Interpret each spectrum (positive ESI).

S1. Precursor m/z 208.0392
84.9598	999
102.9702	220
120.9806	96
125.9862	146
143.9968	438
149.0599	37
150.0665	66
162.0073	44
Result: Probably not a sample metabolite as such: calcium adduct ion, CaC7H10N3O2+. It comes off at 4.3 min.

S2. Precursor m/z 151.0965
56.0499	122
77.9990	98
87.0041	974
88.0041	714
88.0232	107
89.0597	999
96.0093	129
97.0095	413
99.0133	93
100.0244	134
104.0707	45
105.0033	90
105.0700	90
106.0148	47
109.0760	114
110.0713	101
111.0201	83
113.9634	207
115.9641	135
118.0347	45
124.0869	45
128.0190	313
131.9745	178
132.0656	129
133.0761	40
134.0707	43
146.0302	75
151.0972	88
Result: Likely Triethylene glycol, OCCOCCOCCO (C6H14O4, [M+H]+). Some main peaks are unassigned, so the spectrum may be mixed. It comes off at 4.3 min.

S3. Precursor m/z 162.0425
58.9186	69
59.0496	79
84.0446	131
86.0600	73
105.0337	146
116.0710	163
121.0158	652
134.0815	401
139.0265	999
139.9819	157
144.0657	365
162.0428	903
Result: By mass alone: 86.0600 C4H8NO+, 84.0446 C4H6NO+. It comes off at 4.3 min.

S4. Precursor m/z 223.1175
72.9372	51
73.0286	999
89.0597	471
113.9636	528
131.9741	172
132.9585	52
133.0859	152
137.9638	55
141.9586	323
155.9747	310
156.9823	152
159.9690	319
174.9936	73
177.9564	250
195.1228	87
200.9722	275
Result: [M+H]+ of C9H18O6; best candidate, uncertain: 2-[2-[2-(2-hydroxyethoxy)ethoxy]ethoxy]ethyl formate, O=COCCOCCOCCOCCO. Some main peaks are unassigned, so the spectrum may be mixed. It comes off at 4.3 min.

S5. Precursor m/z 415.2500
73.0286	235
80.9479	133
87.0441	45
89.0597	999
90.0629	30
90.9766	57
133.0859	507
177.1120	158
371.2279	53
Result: Tentative formulas, best first: C22H39O5S+, score 0.28. By mass alone: 133.0859 C6H13O3+, 89.0597 C4H9O2+, 73.0286 C3H5O2+. Often a marker: 133.0859 (polyethylene glycol unit), 89.0597 (polyethylene glycol unit); isomers are possible. It comes off at 4.3 min.

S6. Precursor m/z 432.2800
52.9752	40
80.9440	46
80.9483	284
82.9452	66
89.0597	999	C4H9O2+
133.0859	598	C6H13O3+
177.1122	167	C8H17O4+
415.2538	110	C18H39O10+ loss of NH3
Result: Likely Nonaethylene glycol, OCCOCCOCCOCCOCCOCCOCCOCCOCCO (C18H38O10, [M+NH4]+). Likely class: Organooxygen compounds. It comes off at 4.3 min.
Possible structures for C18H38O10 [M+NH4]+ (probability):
Nonaethylene glycol, OCCOCCOCCOCCOCCOCCOCCOCCOCCO 85%
something else 15%

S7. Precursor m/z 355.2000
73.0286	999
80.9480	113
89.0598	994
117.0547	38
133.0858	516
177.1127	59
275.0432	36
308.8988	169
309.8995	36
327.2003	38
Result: By mass alone: 133.0858 C6H13O3+, 89.0598 C4H9O2+, 73.0286 C3H5O2+. Often a marker: 133.0858 (polyethylene glycol unit), 89.0598 (polyethylene glycol unit); isomers are possible. It comes off at 4.3 min.

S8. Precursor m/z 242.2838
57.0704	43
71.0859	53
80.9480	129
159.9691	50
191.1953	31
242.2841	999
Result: Ion formula C16H36N+; adduct and structure open. It comes off at 4.3 min.

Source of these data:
MS platform: Q Exactive
Sample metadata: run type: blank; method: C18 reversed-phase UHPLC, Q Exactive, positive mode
Study: EMP 500 Metabolomics
MassIVE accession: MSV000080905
